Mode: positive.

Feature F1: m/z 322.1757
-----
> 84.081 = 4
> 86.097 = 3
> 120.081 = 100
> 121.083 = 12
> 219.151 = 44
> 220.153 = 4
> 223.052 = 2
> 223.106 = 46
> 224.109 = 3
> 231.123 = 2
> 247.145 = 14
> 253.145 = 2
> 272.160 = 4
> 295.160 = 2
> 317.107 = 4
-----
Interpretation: [M+H]+ of C16H23N3O4; probably Val-Phe-Gly, CC(C)C(N)C(=O)NC(Cc1ccccc1)C(=O)NCC(=O)O or a near isomer. Class: Polypeptides. Estimated probability 0.77. Retention time: 83 s.
Fragment ions: 247.145: C14H19N2O2+ (C2H5NO2 lost); 223.106: C11H15N2O3+ (C5H9NO lost); 219.151: C13H19N2O+; 120.081: C8H10N+
Structure candidates for C16H23N3O4 [M+H]+, most likely first: Val-Phe-Gly, CC(C)C(N)C(=O)NC(Cc1ccccc1)C(=O)NCC(=O)O (0.77); not listed (0.23)

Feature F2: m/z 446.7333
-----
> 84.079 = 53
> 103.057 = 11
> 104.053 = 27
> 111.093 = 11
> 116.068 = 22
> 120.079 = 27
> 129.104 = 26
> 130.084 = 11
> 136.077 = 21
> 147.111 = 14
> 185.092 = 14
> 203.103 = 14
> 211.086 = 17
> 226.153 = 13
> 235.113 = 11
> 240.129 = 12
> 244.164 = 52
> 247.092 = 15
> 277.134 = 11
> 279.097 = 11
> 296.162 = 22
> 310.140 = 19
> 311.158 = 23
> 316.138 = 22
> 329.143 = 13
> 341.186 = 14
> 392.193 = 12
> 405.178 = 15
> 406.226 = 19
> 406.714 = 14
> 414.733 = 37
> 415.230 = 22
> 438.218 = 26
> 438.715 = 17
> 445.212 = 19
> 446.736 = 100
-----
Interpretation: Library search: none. No formula scored well. Low-mass fragments fit 111.093 C6H11N2+, 84.079 C5H10N+. Retention time: 83 s.

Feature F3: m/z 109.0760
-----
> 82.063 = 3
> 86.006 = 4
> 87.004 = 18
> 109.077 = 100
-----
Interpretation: Best ion formula, uncertain: C6H9N2+. Retention time: 84 s.

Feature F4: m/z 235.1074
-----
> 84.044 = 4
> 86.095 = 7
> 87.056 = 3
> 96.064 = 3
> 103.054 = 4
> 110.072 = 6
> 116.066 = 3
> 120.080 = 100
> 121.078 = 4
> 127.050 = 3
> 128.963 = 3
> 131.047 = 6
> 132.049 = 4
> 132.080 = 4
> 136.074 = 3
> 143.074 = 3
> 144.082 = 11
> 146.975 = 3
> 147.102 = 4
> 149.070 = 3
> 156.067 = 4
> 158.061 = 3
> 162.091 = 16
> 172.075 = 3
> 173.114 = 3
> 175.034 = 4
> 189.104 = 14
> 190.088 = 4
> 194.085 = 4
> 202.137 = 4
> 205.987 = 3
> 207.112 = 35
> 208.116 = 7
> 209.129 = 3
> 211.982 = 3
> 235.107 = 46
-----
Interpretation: [M+H]+ of C12H14N2O3; probably CYCLO(-PHE-SER), O=C1NC(Cc2ccccc2)C(=O)NC1CO or a near isomer. Estimated probability 0.70. Retention time: 85 s.
Fragment ions: 235.107: C12H15N2O3+ (precursor); 207.112: C11H15N2O2+ (CO lost); 189.104: C11H13N2O+ (CH2O2 lost); 162.091: C10H12NO+ (C2H3NO2 lost); 144.082: C10H10N+ (C2H5NO3 lost); 132.080: C9H10N+; 120.080: C8H10N+
Structure candidates for C12H14N2O3 [M+H]+, most likely first: CYCLO(-PHE-SER), O=C1NC(Cc2ccccc2)C(=O)NC1CO (0.70); not listed (0.30)

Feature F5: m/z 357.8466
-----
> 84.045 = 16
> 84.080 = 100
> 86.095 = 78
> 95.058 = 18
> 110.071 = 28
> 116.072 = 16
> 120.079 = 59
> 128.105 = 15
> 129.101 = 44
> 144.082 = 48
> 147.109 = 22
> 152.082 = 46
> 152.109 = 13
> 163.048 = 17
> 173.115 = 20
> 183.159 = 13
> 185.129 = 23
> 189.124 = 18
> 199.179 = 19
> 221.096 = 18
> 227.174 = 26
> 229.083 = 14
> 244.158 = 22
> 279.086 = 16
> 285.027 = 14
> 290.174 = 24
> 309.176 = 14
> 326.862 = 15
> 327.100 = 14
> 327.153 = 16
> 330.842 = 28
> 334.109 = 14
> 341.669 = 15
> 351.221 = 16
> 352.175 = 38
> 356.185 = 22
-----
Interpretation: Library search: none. No formula scored well. Low-mass fragments fit 86.095 C5H12N+, 84.080 C5H10N+, 84.045 C4H6NO+. Retention time: 85 s.

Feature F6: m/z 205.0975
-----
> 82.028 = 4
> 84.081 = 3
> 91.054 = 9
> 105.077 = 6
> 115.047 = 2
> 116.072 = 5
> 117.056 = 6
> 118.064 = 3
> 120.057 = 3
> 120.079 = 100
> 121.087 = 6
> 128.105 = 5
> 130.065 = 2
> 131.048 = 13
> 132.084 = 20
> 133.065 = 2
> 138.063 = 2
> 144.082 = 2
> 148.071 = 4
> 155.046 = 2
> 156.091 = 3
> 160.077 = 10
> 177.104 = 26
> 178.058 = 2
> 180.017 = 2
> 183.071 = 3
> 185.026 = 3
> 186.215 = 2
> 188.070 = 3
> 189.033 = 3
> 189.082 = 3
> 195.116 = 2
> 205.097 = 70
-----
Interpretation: [M+H]+ of C11H12N2O2; a weak lead is O=C1CNC(=O)C(Cc2ccccc2)N1 or something close to it. Estimated probability 0.55. Retention time: 88 s.
Fragment ions: 205.097: C11H13N2O2+ (precursor); 131.048: C9H7O+ (C2H6N2O lost); 120.079: C8H10N+ (C3H3NO2 lost); 116.072: C5H10NO2+ (C6H3N lost); 91.054: C7H7+
Structure candidates for C11H12N2O2 [M+H]+, most likely first: O=C1CNC(=O)C(Cc2ccccc2)N1 (0.55); not listed (0.45)

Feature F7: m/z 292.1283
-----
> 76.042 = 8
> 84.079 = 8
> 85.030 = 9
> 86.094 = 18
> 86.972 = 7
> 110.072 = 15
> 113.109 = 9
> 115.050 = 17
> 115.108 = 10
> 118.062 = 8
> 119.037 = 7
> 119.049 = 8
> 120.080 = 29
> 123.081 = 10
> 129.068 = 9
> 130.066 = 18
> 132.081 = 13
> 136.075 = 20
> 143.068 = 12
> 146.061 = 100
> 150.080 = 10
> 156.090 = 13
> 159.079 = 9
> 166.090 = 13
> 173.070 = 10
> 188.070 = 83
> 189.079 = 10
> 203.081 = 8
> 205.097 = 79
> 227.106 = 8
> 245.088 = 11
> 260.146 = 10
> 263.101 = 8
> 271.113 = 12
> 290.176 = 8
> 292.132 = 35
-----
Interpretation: Likely formula C14H17N3O4 ([M+H]+, ion C14H18N3O4+). Estimated probability 0.84. Retention time: 89 s.
Fragment ions: 292.132: C14H18N3O4+ (precursor); 263.101: C13H15N2O4+ (CH3N lost); 205.097: C11H13N2O2+ (C3H5NO2 lost); 203.081: C11H11N2O2+ (C3H7NO2 lost); 188.070: C11H10NO2+; 173.070: C10H9N2O+; 159.079: C11H11O+; 146.061: C9H8NO+; 136.075: C8H10NO+; 132.081: C9H10N+; 130.066: C9H8N+; 123.081: C8H11O+; 120.080: C8H10N+; 119.049: C8H7O+; 118.062: C3H8N3O2+; 115.050: C4H7N2O2+; 110.072: C5H8N3+; 85.030: C4H5O2+; 84.079: C5H10N+
Structure candidates, most likely first: NC(CO)C(=O)NC(Cc1c[nH]c2ccccc12)C(=O)O as [M+H]+ (0.19); 2-(ethenoxycarbonylamino)-3-(1H-indol-3-yl)propanoic acid, C=COC(=O)NC(Cc1c[nH]c2ccccc12)C(=O)O as [M+NH4]+ (0.04); not listed (0.77)

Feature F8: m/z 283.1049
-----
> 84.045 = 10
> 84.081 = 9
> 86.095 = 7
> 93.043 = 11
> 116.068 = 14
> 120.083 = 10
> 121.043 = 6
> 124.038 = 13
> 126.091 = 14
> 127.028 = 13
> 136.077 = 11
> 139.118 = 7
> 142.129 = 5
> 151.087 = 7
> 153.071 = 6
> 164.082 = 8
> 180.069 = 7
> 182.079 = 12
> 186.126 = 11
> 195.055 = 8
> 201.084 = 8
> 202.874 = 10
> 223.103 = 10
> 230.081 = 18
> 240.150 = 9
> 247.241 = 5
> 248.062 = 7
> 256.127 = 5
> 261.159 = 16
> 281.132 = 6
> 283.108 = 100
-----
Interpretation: [M+Na]+ of C14H16N2O3; a weak lead is cyclo(tyrosyl-prolyl), O=C1NC(Cc2ccc(O)cc2)C(=O)N2CCCC12 or something close to it. Another ion of the same compound would help confirm this. Estimated probability 0.59. Retention time: 91 s.
Fragment ions: 283.108: C14H16N2NaO3+ (precursor); 195.055: C12H7N2O+ (C2H9NaO2 lost); 186.126: C13H16N+ (CNNaO3 lost); 153.071: C12H9+; 151.087: C8H11N2O+; 136.077: C8H10NO+; 126.091: C7H12NO+; 93.043: C3H6N2Na+; 86.095: C5H12N+; 84.081: C5H10N+; 84.045: C4H6NO+

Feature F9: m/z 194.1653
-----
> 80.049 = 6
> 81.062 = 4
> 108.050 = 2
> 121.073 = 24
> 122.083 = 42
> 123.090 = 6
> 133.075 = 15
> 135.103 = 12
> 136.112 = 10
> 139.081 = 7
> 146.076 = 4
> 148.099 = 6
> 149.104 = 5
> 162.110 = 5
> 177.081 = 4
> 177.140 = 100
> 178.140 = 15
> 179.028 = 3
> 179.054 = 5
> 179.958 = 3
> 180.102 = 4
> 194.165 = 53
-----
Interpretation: Likely formula C11H19N3 ([M+H]+, ion C11H20N3+). A better scan would help confirm this. Estimated probability 0.87. Retention time: 92 s.
Fragment ions: 194.165: C11H20N3+ (precursor); 177.140: C11H17N2+ (NH3 lost); 136.112: C9H14N+ (C2H6N2 lost); 123.090: C7H11N2+ (C4H9N lost); 80.049: C5H6N+

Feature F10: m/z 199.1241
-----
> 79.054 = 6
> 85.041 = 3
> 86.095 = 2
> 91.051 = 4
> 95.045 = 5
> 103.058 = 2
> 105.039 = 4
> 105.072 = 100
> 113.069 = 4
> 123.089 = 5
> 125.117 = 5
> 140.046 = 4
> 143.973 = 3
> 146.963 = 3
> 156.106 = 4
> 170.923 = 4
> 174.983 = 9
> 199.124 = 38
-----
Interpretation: The ion is C13H15N2+. A better scan would help confirm this. Some main peaks are unassigned, so the spectrum may be mixed. Retention time: 93 s.

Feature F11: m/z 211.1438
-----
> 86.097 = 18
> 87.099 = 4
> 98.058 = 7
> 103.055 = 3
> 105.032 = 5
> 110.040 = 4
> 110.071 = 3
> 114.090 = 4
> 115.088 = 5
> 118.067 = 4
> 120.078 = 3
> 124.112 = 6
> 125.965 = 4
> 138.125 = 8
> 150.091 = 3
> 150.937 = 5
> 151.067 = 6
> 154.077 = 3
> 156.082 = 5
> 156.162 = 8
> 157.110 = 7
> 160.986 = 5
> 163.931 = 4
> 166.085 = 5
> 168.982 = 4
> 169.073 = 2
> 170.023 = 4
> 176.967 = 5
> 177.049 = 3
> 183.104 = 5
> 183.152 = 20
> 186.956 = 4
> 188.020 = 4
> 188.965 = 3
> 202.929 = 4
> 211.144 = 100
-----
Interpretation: Best ion formula, uncertain: C11H19N2O2+. Retention time: 95 s.

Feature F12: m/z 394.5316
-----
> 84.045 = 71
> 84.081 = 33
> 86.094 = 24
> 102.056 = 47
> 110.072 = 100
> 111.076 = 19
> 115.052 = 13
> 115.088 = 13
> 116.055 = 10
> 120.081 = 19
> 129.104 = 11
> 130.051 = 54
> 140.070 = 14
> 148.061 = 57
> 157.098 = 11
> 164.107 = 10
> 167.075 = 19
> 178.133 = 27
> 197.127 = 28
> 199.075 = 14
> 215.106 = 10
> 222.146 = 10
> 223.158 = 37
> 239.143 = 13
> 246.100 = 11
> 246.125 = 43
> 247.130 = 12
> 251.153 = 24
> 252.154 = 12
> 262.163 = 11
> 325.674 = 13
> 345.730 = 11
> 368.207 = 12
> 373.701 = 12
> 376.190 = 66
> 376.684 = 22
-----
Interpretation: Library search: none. No formula scored well. Low-mass fragments fit 120.081 C8H10N+, 115.088 C5H11N2O+, 102.056 C4H8NO2+, 84.081 C5H10N+, 84.045 C4H6NO+. Retention time: 96 s.

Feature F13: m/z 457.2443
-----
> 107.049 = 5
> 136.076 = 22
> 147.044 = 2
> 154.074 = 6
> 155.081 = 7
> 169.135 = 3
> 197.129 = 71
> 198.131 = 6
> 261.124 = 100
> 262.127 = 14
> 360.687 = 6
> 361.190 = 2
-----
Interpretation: [M+H]+ of C24H32N4O5; a weak lead is Mabetailiamide, CC(C)C1NC(=O)C2CCCN2C(=O)C(Cc2ccc(O)cc2)NC(=O)C2CCCN2C1=O or something close to it. Estimated probability 0.60. Retention time: 98 s.
Fragment ions: 197.129: C10H17N2O2+; 155.081: C7H11N2O2+; 136.076: C8H10NO+; 107.049: C7H7O+
Structure candidates for C24H32N4O5 [M+H]+, most likely first: Mabetailiamide, CC(C)C1NC(=O)C2CCCN2C(=O)C(Cc2ccc(O)cc2)NC(=O)C2CCCN2C1=O (0.60); not listed (0.40)

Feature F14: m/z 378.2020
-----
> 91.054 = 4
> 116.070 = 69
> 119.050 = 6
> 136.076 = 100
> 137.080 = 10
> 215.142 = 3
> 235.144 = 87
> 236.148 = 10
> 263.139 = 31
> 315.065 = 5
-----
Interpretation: [M+H]+ of C19H27N3O5; a weak lead is Tyr-Val-Pro, CC(C)C(NC(=O)C(N)Cc1ccc(O)cc1)C(=O)N1CCCC1C(=O)O or something close to it. Class: Carboxylic acids and derivatives. Estimated probability 0.52. Retention time: 104 s.
Fragment ions: 263.139: C14H19N2O3+; 235.144: C13H19N2O2+; 136.076: C8H10NO+; 119.050: C8H7O+; 116.070: C5H10NO2+
Structure candidates for C19H27N3O5 [M+H]+, most likely first: Val-Tyr-Pro, CC(C)C(N)C(=O)NC(Cc1ccc(O)cc1)C(=O)N1CCCC1C(=O)O (0.27); Tyr-Val-Pro, CC(C)C(NC(=O)C(N)Cc1ccc(O)cc1)C(=O)N1CCCC1C(=O)O (0.20); not listed (0.53)

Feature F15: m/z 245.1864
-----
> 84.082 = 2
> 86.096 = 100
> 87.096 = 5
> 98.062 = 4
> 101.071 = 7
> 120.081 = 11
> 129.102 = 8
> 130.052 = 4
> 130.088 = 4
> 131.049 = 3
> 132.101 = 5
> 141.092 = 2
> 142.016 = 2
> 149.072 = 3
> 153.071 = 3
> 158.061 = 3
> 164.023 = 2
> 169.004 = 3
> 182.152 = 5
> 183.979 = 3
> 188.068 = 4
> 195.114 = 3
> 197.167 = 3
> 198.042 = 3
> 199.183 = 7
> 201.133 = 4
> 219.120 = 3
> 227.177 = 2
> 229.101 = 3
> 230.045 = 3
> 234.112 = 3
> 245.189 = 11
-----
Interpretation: [M+H]+ of C12H24N2O3; probably H-Ile-Leu-OH, CCC(C)C(N)C(=O)NC(CC(C)C)C(=O)O or a near isomer. Class: Carboxylic acids and derivatives. Estimated probability 0.75. Retention time: 104 s.
Fragment ions: 182.152: C11H20NO+ (CH5NO2 lost); 132.101: C6H14NO2+; 129.102: C6H13N2O+; 120.081: C8H10N+; 101.071: C4H9N2O+; 86.096: C5H12N+
Structure candidates for C12H24N2O3 [M+H]+, most likely first: Leucylleucine, CC(C)CC(N)C(=O)NC(CC(C)C)C(=O)O (0.30); H-Leu-Ile-OH, CCC(C)C(NC(=O)C(N)CC(C)C)C(=O)O (0.08); H-Ile-Leu-OH, CCC(C)C(N)C(=O)NC(CC(C)C)C(=O)O (0.06); Isoleucylisoleucine, CCC(C)C(N)C(=O)NC(C(=O)O)C(C)CC (0.04); not listed (0.52)

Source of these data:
Organism listed for the study: Escherichia coli
Instrument: maXis 4G
Preparation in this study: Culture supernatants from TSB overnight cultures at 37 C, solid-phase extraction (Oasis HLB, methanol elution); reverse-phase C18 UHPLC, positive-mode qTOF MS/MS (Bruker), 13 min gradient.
Extract: solid-phase extraction, methanol eluate
Material: culture supernatant
Medium: tryptic soy broth
Dataset: AMG Bloom Attack
MassIVE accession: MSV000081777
